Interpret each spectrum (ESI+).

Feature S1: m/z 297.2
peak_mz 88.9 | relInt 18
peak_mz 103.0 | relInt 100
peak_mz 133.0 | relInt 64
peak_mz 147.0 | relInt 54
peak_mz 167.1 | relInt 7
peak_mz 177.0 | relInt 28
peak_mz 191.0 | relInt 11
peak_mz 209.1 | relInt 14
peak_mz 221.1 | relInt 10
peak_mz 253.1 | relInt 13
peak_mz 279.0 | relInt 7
Tentative composition C13H29O7+. The call may need more than this one scan. It comes off at 36.3 min. Collision energy 35.

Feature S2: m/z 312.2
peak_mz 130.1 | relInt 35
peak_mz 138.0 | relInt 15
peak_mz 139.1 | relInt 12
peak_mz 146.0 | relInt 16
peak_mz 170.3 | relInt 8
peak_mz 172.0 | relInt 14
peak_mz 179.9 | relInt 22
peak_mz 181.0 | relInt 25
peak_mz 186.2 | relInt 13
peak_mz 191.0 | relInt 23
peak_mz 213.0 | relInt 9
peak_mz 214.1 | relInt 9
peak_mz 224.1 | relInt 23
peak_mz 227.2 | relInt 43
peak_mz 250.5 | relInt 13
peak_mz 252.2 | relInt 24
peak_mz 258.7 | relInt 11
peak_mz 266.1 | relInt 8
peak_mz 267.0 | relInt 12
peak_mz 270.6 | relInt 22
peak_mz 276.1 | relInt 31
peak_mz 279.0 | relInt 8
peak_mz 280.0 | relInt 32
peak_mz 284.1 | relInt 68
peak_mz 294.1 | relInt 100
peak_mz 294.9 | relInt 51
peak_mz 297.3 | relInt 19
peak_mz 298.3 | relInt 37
Tentative composition C12H26NO8+. The call may need more than this one scan. It comes off at 36.4 min. Collision energy 35.

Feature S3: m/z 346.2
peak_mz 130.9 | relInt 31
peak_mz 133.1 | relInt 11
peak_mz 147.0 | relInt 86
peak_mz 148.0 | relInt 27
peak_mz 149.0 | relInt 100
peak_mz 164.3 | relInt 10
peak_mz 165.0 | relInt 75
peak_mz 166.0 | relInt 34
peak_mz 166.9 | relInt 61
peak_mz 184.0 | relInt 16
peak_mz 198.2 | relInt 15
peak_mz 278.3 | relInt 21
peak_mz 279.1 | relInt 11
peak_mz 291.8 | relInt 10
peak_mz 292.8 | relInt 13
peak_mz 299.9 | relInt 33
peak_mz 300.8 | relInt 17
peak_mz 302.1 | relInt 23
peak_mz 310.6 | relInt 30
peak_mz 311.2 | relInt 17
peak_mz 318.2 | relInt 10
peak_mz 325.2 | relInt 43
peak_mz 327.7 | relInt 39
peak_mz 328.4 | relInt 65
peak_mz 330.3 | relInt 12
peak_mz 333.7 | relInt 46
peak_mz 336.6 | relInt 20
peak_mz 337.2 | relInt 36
Tentative composition C16H28NO7+. The call may need more than this one scan. It comes off at 37.3 min. Collision energy 35.

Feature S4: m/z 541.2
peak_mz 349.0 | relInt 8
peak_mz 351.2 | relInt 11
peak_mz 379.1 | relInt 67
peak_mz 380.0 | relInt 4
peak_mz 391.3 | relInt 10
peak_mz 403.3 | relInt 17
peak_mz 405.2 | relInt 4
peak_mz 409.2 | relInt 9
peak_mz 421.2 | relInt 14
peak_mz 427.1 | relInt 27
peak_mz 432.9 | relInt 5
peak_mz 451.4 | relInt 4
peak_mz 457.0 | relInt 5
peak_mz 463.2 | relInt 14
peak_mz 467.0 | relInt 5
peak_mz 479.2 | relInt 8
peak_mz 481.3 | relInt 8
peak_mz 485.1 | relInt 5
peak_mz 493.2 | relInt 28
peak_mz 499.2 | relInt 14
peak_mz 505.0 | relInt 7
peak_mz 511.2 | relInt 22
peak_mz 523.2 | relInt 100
Tentative composition C24H38NaO12+. The call may need more than this one scan. It comes off at 37.7 min. Collision energy 35.

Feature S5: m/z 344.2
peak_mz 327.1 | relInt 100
Tentative composition C14H34NO8+. The call may need more than this one scan. It comes off at 37.8 min. Collision energy 35.

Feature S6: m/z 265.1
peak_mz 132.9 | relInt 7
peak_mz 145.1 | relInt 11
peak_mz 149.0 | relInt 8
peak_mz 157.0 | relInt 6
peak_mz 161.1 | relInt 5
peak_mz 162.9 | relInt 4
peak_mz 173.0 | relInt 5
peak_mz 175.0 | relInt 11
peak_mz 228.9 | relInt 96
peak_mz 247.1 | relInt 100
Tentative composition C10H17O8+. The call may need more than this one scan. It comes off at 38.1 min. Collision energy 35.

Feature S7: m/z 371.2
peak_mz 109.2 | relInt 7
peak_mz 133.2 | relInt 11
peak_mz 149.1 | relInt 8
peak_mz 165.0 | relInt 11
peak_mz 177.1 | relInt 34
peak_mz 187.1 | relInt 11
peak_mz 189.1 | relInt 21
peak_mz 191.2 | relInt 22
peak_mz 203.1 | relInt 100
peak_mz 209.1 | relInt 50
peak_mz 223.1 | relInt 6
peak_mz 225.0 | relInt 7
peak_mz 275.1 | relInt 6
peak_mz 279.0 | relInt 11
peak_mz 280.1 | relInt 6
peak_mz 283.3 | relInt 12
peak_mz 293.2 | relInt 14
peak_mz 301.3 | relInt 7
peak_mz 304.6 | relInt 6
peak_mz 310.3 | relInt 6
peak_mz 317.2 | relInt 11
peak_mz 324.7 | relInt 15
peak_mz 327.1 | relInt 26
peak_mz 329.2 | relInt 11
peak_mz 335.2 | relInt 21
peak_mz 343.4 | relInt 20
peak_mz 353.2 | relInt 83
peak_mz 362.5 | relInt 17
Tentative composition C19H31O7+. The call may need more than this one scan. It comes off at 38.5 min. Collision energy 35.

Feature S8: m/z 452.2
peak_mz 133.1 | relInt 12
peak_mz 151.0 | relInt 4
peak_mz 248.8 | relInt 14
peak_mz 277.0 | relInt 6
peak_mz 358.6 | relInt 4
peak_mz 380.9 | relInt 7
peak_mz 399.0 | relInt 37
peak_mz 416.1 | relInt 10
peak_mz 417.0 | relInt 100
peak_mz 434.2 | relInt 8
Tentative composition C19H34NO11+. The call may need more than this one scan. It comes off at 38.8 min. Collision energy 35.

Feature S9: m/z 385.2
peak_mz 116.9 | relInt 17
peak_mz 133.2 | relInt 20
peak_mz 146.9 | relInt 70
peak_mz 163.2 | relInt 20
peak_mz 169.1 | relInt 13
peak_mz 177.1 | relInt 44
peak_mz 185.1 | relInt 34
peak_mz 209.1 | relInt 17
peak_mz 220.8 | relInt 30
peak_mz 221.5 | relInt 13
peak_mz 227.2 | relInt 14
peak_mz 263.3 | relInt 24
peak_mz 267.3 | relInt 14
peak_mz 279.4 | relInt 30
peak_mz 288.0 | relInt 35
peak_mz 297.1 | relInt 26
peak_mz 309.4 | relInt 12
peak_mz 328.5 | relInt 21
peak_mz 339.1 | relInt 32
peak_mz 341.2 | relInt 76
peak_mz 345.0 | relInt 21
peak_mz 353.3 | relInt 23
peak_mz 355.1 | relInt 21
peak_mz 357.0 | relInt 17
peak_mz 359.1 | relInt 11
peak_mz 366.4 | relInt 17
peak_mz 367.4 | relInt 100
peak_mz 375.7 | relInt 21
Tentative composition C18H33N4O5+. The call may need more than this one scan. It comes off at 39.0 min. Collision energy 35.

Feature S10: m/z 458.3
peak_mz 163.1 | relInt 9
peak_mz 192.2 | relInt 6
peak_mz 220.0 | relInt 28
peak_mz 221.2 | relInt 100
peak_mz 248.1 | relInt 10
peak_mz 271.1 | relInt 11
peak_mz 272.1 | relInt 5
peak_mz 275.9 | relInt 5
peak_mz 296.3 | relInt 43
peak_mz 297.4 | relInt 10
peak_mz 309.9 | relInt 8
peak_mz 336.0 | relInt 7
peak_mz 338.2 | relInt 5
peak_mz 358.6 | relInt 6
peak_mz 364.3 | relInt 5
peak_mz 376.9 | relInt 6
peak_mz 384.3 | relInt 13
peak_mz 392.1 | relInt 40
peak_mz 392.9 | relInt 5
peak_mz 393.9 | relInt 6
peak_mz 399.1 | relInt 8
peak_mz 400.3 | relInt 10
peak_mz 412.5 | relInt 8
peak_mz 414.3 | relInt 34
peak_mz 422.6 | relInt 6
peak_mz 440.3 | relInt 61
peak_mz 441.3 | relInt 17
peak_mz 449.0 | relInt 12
Tentative composition C20H36N5O7+. The call may need more than this one scan. It comes off at 39.0 min. Collision energy 35.

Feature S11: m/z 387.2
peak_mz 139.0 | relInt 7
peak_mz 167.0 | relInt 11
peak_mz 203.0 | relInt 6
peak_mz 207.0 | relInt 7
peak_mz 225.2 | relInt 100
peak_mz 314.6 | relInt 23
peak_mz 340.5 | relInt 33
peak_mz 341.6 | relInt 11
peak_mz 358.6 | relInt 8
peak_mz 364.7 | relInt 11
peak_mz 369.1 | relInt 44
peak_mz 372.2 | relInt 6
Tentative composition C19H31O8+. The call may need more than this one scan. It comes off at 39.1 min. Collision energy 35.

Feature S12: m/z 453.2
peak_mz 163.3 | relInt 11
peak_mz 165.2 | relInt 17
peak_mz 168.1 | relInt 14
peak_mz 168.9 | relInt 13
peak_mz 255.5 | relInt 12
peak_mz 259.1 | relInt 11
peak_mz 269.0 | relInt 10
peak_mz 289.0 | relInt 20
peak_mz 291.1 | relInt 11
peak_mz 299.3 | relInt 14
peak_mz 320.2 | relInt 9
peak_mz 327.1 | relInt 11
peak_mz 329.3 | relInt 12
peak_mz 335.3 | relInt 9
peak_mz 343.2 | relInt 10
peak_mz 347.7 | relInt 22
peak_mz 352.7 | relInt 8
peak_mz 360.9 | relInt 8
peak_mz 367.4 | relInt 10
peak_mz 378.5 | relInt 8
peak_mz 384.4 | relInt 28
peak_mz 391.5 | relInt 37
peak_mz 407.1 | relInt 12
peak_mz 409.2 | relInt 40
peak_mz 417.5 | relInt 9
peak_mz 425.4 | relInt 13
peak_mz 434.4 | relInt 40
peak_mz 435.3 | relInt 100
Tentative composition C21H34NaO9+. The call may need more than this one scan. It comes off at 39.3 min. Collision energy 35.

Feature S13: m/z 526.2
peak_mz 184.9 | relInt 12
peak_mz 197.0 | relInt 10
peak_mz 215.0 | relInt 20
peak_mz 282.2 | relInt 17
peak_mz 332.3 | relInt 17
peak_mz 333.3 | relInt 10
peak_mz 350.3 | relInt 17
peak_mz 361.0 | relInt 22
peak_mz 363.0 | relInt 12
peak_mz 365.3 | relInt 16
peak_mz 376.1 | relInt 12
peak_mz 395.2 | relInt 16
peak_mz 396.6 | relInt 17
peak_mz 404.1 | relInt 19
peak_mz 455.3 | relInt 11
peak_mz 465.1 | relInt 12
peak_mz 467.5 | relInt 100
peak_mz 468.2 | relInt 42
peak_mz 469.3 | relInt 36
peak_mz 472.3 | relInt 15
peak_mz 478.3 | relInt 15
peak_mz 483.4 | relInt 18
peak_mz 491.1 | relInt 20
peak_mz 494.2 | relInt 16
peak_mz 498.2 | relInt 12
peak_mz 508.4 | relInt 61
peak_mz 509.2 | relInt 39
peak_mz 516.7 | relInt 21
Tentative composition C22H40NO13+. The call may need more than this one scan. It comes off at 39.4 min. Collision energy 35.

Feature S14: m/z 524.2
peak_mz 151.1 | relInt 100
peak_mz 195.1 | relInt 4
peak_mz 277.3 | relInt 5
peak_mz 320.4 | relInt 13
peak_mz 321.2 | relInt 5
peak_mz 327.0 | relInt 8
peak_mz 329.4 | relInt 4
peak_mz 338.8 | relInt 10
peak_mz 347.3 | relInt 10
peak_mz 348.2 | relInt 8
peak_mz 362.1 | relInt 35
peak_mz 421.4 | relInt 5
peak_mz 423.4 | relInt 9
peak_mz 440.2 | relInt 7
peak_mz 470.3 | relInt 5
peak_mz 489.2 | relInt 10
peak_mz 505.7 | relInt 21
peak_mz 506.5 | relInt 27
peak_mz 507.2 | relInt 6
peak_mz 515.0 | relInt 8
Tentative composition C22H38NO13+. The call may need more than this one scan. It comes off at 40.0 min. Collision energy 35.

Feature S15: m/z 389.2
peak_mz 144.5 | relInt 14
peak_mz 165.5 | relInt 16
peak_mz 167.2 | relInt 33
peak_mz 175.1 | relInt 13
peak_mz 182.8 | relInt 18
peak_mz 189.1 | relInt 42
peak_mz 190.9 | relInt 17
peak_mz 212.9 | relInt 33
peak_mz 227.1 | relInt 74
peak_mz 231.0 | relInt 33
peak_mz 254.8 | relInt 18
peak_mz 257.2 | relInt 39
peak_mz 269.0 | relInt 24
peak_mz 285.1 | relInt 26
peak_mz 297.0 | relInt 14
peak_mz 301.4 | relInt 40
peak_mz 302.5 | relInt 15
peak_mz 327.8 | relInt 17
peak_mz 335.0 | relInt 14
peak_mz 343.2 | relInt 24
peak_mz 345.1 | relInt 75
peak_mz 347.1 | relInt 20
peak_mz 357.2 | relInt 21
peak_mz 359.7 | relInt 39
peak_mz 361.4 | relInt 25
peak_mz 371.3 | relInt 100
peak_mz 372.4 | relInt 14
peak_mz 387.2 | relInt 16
Tentative composition C19H33O8+. The call may need more than this one scan. It comes off at 40.1 min. Collision energy 35.

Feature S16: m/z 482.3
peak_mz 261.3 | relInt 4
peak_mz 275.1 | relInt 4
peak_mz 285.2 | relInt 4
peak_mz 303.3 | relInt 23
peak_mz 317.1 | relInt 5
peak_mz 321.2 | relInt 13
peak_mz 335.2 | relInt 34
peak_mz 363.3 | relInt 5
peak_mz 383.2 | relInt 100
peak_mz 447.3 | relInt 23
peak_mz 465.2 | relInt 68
Tentative composition C21H40NO11+. The call may need more than this one scan. It comes off at 40.3 min. Collision energy 35.

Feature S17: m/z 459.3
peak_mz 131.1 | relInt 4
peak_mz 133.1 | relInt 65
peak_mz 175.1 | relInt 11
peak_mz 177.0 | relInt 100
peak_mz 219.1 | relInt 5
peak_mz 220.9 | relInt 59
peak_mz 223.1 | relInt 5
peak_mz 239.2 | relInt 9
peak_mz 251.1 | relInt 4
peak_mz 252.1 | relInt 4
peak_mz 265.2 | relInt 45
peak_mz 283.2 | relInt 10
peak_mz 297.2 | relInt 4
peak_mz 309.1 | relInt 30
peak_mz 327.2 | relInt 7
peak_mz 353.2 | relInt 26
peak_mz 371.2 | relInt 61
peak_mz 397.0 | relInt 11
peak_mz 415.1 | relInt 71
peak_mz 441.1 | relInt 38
Tentative composition C20H43O11+. The call may need more than this one scan. It comes off at 40.3 min. Collision energy 35.

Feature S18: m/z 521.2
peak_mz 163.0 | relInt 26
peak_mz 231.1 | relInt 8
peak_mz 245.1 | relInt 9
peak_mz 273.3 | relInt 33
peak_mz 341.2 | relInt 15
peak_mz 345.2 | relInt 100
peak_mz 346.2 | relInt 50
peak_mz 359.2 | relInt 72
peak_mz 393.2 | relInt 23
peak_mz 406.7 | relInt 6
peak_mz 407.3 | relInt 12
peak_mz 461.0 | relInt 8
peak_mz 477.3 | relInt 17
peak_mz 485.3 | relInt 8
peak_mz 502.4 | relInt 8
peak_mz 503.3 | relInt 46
Tentative composition C26H33O11+. The call may need more than this one scan. It comes off at 40.6 min. Collision energy 35.

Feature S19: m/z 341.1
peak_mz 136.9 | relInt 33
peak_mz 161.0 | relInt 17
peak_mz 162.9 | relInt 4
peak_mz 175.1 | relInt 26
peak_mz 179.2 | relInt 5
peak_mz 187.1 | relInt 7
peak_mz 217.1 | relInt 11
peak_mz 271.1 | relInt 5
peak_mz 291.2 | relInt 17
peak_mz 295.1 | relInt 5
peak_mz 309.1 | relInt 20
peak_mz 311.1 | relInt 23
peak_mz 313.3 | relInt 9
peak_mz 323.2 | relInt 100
Tentative composition C20H21O5+. The call may need more than this one scan. It comes off at 40.6 min. Collision energy 35.

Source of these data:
Listed for the study as a whole: Petroselinum crispum, blank sample
Mass spectrometer: LTQ-FT (Thermo Fisher Scientific)
Sample: tissue: shoot; treatment: greenhouse grown, 15N labeled; cultivar: Paramount; organism: Petroselinum crispum
Project: LC-MS analysis of parsley
